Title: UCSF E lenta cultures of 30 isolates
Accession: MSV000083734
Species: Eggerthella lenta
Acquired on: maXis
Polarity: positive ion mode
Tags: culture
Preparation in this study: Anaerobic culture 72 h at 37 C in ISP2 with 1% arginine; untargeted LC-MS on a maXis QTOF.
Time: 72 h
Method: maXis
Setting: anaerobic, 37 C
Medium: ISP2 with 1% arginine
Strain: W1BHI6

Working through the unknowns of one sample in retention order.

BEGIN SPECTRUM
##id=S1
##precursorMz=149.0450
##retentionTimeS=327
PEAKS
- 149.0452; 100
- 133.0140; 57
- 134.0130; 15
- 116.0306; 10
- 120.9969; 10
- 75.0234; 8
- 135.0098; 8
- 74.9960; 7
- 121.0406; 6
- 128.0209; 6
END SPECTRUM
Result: Ion formula C5H9O5+; adduct and structure open. A better scan would help confirm this.

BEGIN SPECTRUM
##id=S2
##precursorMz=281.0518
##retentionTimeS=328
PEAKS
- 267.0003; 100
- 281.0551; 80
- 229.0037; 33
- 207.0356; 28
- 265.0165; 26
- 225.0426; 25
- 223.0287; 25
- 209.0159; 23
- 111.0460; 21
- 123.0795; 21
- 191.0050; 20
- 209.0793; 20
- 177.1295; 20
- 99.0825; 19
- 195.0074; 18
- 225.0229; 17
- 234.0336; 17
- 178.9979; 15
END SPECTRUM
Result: Formula: undetermined. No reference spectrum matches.

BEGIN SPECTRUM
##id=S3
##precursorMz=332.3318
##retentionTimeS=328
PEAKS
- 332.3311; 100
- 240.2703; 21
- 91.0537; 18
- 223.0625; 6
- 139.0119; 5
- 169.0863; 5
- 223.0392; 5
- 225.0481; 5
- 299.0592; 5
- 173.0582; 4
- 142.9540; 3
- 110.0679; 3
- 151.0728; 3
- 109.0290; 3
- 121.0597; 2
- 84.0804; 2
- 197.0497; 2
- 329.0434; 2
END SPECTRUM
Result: [M]+ of C23H42N; a weak lead is Benzyl-dimethyl-tetradecylammonium, CCCCCCCCCCCCCC[N+](C)(C)Cc1ccccc1 or something close to it.

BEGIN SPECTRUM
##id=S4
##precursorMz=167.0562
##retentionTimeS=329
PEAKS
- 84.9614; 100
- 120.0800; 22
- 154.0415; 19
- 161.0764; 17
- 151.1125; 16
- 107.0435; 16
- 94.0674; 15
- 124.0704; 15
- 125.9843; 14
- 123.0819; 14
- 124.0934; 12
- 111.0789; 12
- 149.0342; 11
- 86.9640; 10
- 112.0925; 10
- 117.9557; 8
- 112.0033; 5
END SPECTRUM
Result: Likely siloxane background ion. A better scan would help confirm this.

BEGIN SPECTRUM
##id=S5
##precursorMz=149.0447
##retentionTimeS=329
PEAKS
- 149.0453; 100 <C5H9O5+ precursor>
- 133.0134; 38 <C4H5O5+ loss of CH4>
- 122.1008; 14
- 123.0874; 14
- 110.9782; 9
END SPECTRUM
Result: Ion C5H9O5+, likely [M+H]+ of C5H8O5; structure open.
Candidates for C5H8O5 [M+H]+, with the chance of each: Ribono-1,4-lactone, O=C1OC(CO)C(O)C1O (0.34); not listed (0.66)

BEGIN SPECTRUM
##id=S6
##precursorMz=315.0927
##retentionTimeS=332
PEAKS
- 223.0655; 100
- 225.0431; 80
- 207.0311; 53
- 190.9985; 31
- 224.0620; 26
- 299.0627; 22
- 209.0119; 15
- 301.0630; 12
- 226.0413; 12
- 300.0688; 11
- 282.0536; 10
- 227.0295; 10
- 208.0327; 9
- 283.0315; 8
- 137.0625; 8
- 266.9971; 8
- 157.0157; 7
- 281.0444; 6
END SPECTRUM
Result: Likely siloxane background ion.

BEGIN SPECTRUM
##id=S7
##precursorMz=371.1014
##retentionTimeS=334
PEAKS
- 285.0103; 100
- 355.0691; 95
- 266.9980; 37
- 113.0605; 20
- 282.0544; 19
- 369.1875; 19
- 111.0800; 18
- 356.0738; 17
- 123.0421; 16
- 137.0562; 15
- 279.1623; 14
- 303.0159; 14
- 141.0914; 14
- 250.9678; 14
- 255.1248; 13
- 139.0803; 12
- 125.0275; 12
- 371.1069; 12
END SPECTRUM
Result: Ion formula probably C20H14F3N2O2+. This ion alone may not settle the call.

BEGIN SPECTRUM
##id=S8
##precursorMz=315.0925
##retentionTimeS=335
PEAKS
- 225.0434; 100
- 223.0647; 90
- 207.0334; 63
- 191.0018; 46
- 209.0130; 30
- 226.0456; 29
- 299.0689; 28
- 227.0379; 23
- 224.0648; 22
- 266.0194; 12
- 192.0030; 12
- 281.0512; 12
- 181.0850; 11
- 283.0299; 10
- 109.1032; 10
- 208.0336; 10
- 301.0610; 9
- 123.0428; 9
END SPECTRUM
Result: Likely siloxane background ion.

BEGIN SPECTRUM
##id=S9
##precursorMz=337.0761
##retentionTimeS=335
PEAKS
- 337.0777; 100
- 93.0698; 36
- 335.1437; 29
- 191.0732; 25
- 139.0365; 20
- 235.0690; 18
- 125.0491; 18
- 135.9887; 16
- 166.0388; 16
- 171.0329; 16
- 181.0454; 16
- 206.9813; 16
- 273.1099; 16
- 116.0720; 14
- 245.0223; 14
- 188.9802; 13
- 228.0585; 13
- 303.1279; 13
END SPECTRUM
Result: By mass alone: 93.0698 C7H9+. Formula: undetermined. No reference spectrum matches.

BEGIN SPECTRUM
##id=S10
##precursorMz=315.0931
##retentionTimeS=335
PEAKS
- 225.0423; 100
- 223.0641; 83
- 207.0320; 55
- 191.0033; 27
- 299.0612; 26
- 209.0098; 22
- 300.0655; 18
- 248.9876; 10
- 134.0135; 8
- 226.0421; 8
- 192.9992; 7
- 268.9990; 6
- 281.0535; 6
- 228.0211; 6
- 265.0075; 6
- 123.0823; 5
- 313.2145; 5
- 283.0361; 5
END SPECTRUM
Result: Likely siloxane background ion.

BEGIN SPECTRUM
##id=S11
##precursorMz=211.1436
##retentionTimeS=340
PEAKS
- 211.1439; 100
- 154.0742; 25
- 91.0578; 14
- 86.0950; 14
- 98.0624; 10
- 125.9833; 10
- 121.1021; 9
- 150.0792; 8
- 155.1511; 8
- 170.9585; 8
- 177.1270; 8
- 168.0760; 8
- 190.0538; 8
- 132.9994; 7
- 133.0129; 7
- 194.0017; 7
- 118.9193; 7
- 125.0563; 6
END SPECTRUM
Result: Ion formula probably C11H19N2O2+. A better scan would help confirm this.

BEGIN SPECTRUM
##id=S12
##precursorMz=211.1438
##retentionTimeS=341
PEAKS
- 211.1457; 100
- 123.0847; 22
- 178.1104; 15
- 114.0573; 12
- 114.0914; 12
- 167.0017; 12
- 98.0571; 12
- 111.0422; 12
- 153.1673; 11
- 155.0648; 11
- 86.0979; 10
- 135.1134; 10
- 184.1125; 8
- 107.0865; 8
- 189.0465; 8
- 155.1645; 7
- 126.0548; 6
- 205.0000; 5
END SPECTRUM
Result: Ion formula probably C11H19N2O2+. A better scan would help confirm this.

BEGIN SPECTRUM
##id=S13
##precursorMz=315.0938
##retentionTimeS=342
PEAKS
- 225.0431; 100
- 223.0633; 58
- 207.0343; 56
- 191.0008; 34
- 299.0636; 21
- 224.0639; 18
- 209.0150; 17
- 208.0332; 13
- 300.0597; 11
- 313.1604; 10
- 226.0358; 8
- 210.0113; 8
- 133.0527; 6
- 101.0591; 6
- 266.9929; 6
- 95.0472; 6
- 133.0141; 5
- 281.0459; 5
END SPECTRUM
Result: Likely siloxane background ion.

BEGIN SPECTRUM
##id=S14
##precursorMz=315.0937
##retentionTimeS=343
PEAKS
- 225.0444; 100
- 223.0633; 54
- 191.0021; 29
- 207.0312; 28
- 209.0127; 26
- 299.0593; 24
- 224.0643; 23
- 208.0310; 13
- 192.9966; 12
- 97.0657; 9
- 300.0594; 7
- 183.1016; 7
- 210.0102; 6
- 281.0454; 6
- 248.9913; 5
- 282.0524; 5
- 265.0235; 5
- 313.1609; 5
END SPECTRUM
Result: Likely siloxane background ion.

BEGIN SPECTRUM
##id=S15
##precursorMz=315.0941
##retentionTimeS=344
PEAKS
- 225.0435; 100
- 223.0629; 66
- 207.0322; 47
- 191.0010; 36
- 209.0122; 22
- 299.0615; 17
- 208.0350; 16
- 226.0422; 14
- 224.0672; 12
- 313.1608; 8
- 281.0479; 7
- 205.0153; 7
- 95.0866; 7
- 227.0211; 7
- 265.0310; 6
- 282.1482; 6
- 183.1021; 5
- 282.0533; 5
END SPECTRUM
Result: Likely siloxane background ion.

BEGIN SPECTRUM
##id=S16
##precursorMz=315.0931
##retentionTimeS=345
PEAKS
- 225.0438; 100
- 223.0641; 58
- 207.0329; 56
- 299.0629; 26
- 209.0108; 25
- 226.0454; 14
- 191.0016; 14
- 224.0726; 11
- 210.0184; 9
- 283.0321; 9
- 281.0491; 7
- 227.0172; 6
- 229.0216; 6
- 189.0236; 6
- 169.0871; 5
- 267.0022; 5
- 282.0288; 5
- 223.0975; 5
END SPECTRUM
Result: Likely siloxane background ion. A better scan would help confirm this.

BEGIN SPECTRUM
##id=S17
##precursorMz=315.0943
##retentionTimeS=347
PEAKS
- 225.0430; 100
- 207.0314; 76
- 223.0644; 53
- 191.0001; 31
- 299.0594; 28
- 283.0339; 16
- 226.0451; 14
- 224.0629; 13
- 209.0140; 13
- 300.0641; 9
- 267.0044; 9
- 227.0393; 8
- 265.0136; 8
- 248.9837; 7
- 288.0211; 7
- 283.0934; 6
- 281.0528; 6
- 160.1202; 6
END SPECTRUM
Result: Likely siloxane background ion.

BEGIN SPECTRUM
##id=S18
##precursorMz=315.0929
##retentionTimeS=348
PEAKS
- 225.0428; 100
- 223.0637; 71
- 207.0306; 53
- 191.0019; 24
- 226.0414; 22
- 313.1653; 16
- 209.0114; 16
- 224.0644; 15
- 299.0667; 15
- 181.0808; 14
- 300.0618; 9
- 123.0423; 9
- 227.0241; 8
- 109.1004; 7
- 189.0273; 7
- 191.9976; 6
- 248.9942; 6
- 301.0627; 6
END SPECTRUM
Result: Likely siloxane background ion.

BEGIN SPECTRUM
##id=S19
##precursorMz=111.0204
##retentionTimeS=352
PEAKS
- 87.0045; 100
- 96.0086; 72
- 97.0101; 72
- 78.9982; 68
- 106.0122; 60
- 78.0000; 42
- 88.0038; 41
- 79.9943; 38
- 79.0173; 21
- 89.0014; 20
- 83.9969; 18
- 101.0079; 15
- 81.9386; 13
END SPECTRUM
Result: By mass alone: 96.0086 C4H2NO2+. Formula: undetermined. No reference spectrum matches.

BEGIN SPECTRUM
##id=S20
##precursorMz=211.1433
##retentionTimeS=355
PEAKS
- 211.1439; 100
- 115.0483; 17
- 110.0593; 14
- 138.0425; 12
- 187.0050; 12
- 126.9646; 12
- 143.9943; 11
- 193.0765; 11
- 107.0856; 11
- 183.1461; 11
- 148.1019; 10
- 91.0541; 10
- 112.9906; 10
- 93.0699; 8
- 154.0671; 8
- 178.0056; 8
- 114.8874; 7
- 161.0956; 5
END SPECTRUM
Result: Ion formula probably C11H19N2O2+. A better scan would help confirm this.

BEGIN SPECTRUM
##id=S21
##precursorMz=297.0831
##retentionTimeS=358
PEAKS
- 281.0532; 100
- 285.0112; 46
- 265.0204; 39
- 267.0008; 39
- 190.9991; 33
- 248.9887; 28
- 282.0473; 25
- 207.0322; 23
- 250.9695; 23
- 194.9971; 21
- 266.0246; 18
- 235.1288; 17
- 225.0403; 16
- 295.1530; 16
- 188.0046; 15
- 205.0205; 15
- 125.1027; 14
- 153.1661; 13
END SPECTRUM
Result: Ion formula probably C12H13F3N2NaO2+. A better scan would help confirm this. Some main peaks are unassigned, so the spectrum may be mixed.

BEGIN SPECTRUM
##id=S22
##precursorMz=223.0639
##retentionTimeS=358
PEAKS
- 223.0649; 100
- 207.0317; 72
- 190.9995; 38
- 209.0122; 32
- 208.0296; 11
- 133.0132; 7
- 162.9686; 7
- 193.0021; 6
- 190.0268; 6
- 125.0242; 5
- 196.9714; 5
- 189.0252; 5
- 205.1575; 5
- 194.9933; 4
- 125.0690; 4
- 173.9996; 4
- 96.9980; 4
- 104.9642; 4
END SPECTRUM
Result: Ion formula probably C9H19S3+. A better scan would help confirm this.

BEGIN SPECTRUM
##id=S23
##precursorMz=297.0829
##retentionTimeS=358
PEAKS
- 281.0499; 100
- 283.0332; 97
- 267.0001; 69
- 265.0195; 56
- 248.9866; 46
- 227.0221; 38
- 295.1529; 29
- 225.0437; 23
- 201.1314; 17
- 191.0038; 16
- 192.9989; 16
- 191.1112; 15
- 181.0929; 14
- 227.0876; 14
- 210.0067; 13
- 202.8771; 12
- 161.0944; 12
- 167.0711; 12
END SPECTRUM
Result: Ion formula probably C12H13F3N2NaO2+. A better scan would help confirm this. Some main peaks are unassigned, so the spectrum may be mixed.

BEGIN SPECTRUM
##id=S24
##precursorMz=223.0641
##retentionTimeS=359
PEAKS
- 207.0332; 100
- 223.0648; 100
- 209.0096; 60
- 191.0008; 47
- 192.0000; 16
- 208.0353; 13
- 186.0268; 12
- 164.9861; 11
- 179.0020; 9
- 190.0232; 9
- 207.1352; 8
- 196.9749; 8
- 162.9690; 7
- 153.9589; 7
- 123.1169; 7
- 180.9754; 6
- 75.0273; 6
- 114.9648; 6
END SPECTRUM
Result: Ion formula probably C9H19S3+. A better scan would help confirm this.

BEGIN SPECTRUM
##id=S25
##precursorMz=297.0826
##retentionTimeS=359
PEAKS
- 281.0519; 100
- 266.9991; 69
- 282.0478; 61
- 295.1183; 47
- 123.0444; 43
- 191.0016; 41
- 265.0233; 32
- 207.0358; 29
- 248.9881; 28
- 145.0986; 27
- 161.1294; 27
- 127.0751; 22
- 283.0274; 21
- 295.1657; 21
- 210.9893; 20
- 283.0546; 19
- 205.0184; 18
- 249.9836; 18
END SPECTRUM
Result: Ion formula probably C12H13F3N2NaO2+. A better scan would help confirm this. Some main peaks are unassigned, so the spectrum may be mixed.
